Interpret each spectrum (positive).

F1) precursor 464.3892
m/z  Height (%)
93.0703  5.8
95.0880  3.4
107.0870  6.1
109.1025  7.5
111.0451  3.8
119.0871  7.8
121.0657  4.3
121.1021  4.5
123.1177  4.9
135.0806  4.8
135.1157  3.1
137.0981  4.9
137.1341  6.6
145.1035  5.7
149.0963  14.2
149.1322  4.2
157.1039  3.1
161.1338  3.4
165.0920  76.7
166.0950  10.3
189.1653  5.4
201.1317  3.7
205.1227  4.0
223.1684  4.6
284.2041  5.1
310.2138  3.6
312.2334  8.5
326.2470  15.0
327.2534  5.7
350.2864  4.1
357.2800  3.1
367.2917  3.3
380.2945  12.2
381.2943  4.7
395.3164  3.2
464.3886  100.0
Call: Ion formula probably C32H50NO+. A better scan would help confirm this. Retention 428 s.

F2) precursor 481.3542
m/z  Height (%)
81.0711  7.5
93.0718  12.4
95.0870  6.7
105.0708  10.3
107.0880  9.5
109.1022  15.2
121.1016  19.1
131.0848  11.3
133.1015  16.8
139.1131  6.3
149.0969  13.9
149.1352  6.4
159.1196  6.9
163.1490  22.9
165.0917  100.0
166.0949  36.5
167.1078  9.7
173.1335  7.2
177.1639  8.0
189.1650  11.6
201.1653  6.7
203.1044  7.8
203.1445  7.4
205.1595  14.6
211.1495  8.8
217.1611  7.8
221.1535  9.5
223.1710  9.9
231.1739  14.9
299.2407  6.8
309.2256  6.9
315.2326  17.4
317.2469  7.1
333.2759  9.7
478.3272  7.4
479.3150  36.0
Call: Ion formula probably C28H49O6+. Another ion of the same compound would help confirm this. Estimated probability 0.64. Retention 426 s.
Peak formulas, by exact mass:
- m/z 317.2469 C21H33O2+ (loss of C7H16O4)
- m/z 231.1739 C16H23O+
- m/z 223.1710 C14H23O2+
- m/z 221.1535 C14H21O2+
- m/z 217.1611 C15H21O+
- m/z 211.1495 C16H19+
- m/z 205.1595 C14H21O+
- m/z 203.1445 C14H19O+
- m/z 201.1653 C15H21+
- m/z 189.1650 C14H21+
- m/z 177.1639 C13H21+
- m/z 173.1335 C13H17+
- m/z 167.1078 C10H15O2+
- m/z 165.0917 C10H13O2+
- m/z 163.1490 C12H19+
- m/z 159.1196 C12H15+
- m/z 149.1352 C11H17+
- m/z 149.0969 C10H13O+
- m/z 139.1131 C9H15O+
- m/z 133.1015 C10H13+
- m/z 131.0848 C10H11+
- m/z 121.1016 C9H13+
- m/z 109.1022 C8H13+
- m/z 105.0708 C8H9+
- m/z 95.0870 C7H11+
- m/z 93.0718 C7H9+
- m/z 81.0711 C6H9+

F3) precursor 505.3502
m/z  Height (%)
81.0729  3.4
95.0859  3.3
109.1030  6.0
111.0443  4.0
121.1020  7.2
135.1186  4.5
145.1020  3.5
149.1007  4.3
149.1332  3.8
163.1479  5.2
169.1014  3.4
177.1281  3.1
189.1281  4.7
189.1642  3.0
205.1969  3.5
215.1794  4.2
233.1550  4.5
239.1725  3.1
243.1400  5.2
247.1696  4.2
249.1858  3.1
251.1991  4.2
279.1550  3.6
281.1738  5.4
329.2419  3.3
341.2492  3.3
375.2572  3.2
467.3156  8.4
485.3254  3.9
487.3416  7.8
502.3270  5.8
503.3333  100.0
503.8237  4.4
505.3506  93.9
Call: Ion formula probably C28H50NaO6+. A better scan would help confirm this. Retention 430 s.

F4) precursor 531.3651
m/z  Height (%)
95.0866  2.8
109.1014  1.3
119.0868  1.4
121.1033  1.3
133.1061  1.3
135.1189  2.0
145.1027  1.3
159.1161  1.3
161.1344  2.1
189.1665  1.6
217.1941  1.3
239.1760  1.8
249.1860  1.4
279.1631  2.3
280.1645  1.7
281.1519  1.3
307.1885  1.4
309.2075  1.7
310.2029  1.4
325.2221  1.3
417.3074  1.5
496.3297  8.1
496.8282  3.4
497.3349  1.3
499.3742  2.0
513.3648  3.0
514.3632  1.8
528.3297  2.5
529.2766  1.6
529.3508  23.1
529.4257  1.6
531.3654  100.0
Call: The ion is C30H52NaO6+. A better scan would help confirm this. Retention 439 s.

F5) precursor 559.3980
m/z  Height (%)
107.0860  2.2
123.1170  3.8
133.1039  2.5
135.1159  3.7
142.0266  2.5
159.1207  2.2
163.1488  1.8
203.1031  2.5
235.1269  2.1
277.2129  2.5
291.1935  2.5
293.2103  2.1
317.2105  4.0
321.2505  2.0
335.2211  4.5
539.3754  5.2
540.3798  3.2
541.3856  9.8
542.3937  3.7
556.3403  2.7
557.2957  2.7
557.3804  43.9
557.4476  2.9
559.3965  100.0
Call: Ion formula probably C32H56NaO6+. A better scan would help confirm this. Retention 446 s.

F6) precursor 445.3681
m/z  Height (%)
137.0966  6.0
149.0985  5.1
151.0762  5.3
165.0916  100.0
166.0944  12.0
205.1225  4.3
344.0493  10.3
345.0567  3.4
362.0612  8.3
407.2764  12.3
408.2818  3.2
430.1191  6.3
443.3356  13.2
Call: C29H49O3+; most likely C29H48O3 as [M+H]+. No structure assigned. Estimated probability 0.83. Retention 431 s.
Chance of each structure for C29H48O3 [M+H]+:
- Cc1c(C)c2c(c(C)c1O)CCC(C)(CCCC(C)CCCC(C)CCCC(C)C=O)O2 (in silico) 0.09
- Cc1c(C)c2c(c(C)c1O)CCC(C)(CCCC(C)CCCC(C)CCCC1(C)CO1)O2 (in silico) 0.04
- Cc1c(C)c2c(c(C)c1O)CC(=O)C(C)(CCCC(C)CCCC(C)CCCC(C)C)O2 0.03
- something else 0.84
Peak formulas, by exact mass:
- m/z 205.1225 C13H17O2+
- m/z 165.0916 C10H13O2+
- m/z 151.0762 C9H11O2+
- m/z 149.0985 C10H13O+
- m/z 137.0966 C9H13O+

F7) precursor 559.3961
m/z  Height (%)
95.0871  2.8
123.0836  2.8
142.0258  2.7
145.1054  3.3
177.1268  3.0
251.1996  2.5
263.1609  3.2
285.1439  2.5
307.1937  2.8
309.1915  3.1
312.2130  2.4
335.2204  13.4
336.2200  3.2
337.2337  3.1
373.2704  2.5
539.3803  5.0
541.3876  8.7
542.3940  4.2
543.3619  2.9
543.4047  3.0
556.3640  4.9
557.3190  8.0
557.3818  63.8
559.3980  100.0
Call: Ion formula probably C32H56NaO6+. A better scan would help confirm this. Retention 448 s.

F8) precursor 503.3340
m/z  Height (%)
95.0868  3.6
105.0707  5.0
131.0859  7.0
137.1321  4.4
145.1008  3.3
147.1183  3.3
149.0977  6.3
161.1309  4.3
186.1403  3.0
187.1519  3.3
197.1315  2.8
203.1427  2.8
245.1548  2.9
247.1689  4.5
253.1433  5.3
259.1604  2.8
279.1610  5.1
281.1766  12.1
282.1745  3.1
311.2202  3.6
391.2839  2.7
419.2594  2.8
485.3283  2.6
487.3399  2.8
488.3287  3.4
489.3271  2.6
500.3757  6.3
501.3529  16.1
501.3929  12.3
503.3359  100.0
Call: Ion formula probably C28H48NaO6+. Another ion of the same compound would help confirm this. Estimated probability 0.61. Retention 444 s.
Peak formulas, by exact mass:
- m/z 503.3359 C28H48NaO6+ (precursor)
- m/z 489.3271 C27H46NaO6+ (loss of CH2)
- m/z 485.3283 C28H46NaO5+ (loss of H2O)
- m/z 311.2202 C16H32NaO4+ (loss of C12H16O2)
- m/z 149.0977 C10H13O+
- m/z 147.1183 C11H15+
- m/z 131.0859 C10H11+
- m/z 105.0707 C8H9+
- m/z 95.0868 C7H11+

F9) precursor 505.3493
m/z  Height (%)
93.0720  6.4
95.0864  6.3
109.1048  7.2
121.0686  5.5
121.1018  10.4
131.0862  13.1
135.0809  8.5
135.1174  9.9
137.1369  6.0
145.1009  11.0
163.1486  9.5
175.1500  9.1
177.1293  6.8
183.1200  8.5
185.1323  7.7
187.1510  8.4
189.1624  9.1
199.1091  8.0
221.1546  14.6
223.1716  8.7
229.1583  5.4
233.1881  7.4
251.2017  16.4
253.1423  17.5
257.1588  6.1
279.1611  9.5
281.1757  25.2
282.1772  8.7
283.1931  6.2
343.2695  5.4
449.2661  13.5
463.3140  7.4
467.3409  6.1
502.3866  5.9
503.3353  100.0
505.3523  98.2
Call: Ion formula probably C28H50NaO6+. A better scan would help confirm this. Retention 447 s.

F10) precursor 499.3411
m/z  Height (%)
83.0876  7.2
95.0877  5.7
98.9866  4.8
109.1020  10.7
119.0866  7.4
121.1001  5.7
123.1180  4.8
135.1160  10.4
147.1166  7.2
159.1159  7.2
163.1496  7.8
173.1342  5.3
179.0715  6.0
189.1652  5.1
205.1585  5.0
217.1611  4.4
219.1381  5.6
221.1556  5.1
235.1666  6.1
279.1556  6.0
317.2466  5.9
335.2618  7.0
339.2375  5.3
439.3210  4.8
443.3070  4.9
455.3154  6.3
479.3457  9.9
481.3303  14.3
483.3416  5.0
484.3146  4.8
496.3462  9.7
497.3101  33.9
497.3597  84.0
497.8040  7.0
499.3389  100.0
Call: The ion is C29H48NaO5+. A better scan would help confirm this. Retention 428 s.

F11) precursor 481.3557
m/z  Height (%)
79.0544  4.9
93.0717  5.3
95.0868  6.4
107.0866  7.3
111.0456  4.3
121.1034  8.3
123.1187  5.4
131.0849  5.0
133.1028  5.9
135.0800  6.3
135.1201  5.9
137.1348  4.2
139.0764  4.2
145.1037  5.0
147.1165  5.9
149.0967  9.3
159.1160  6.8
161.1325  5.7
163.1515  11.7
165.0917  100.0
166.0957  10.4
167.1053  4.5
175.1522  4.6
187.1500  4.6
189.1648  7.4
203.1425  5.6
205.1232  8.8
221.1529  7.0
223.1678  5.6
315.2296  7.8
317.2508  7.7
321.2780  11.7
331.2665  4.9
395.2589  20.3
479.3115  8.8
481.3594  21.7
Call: Ion formula probably C28H49O6+. Another ion of the same compound would help confirm this. Estimated probability 0.54. Retention 433 s.
Peak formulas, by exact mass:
- m/z 481.3594 C28H49O6+ (precursor)
- m/z 331.2665 C22H35O2+ (loss of C6H14O4)
- m/z 321.2780 C21H37O2+ (loss of C7H12O4)
- m/z 317.2508 C21H33O2+ (loss of C7H16O4)
- m/z 205.1232 C13H17O2+
- m/z 203.1425 C14H19O+
- m/z 189.1648 C14H21+
- m/z 187.1500 C14H19+
- m/z 165.0917 C10H13O2+
- m/z 161.1325 C12H17+
- m/z 149.0967 C10H13O+
- m/z 147.1165 C11H15+
- m/z 145.1037 C11H13+
- m/z 139.0764 C8H11O2+
- m/z 137.1348 C10H17+
- m/z 135.0800 C9H11O+
- m/z 133.1028 C10H13+
- m/z 131.0849 C10H11+
- m/z 123.1187 C9H15+
- m/z 121.1034 C9H13+
- m/z 111.0456 C6H7O2+
- m/z 107.0866 C8H11+
- m/z 95.0868 C7H11+
- m/z 93.0717 C7H9+
- m/z 79.0544 C6H7+

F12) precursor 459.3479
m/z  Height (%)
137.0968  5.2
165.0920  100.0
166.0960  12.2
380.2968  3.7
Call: C29H47O4+; most likely C29H46O4 as [M+H]+. No structure assigned. Likely class: Prenol lipids. Estimated probability 0.88. Retention 424 s.
Peak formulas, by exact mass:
- m/z 165.0920 C10H13O2+
- m/z 137.0968 C9H13O+

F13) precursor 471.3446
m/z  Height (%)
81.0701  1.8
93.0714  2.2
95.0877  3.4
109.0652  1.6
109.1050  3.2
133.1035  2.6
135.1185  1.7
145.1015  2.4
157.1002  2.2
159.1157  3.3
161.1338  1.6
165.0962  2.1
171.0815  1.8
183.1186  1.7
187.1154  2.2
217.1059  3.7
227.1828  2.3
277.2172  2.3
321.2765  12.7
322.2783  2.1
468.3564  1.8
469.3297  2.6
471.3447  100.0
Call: Low-mass fragments fit 161.1338 C12H17+, 135.1185 C10H15+, 95.0877 C7H11+, 93.0714 C7H9+. No formula scored well. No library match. Retention 443 s.

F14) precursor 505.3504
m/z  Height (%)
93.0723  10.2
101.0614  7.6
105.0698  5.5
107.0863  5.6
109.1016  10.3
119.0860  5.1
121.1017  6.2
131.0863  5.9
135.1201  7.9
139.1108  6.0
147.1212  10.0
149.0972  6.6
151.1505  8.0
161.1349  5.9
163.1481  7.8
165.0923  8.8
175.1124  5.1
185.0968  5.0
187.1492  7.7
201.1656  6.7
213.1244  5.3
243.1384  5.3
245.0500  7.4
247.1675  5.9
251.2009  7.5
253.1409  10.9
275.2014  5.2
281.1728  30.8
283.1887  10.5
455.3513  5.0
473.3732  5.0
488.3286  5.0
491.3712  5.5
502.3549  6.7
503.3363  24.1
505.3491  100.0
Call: Ion formula probably C28H50NaO6+. A better scan would help confirm this. Estimated probability 0.72. Retention 454 s.
Peak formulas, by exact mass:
- m/z 505.3491 C28H50NaO6+ (precursor)
- m/z 283.1887 C14H28NaO4+
- m/z 281.1728 C14H26NaO4+
- m/z 253.1409 C12H22NaO4+
- m/z 247.1675 C14H24NaO2+
- m/z 213.1244 C13H18NaO+
- m/z 201.1656 C15H21+
- m/z 187.1492 C14H19+
- m/z 165.0923 C10H13O2+
- m/z 161.1349 C12H17+
- m/z 151.1505 C11H19+
- m/z 149.0972 C10H13O+
- m/z 139.1108 C7H16NaO+
- m/z 131.0863 C10H11+
- m/z 121.1017 C9H13+
- m/z 119.0860 C9H11+
- m/z 109.1016 C8H13+
- m/z 107.0863 C8H11+
- m/z 101.0614 C5H9O2+

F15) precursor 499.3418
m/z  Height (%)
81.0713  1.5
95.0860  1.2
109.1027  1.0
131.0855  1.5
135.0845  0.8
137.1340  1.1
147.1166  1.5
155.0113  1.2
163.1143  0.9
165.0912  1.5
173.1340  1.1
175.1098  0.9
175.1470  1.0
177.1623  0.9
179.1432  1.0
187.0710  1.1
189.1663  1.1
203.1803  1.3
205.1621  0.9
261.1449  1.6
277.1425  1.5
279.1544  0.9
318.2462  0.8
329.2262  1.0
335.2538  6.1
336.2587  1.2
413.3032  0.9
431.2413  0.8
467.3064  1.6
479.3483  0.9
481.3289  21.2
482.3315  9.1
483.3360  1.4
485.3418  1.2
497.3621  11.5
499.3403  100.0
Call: The ion is C29H48NaO5+. A better scan would help confirm this. Retention 423 s.

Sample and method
Organism: Homo sapiens
Mass spectrometer: maXis
Preparation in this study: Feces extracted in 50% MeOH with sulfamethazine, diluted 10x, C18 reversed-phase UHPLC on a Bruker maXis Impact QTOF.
Study design: Fecal samples from people with HIV who use opioids and methamphetamine were profiled by untargeted metabolomics. Each sample was run with and without a buffer, alongside blanks and standard mixes. The design mainly compares the two preparations.
Sample metadata: method: C18 RP-UHPLC, Bruker maXis Impact; treatment: with buffer; clinical group: HIV infection with opioid and methamphetamine addiction; extract: 50% methanol; material: feces
Data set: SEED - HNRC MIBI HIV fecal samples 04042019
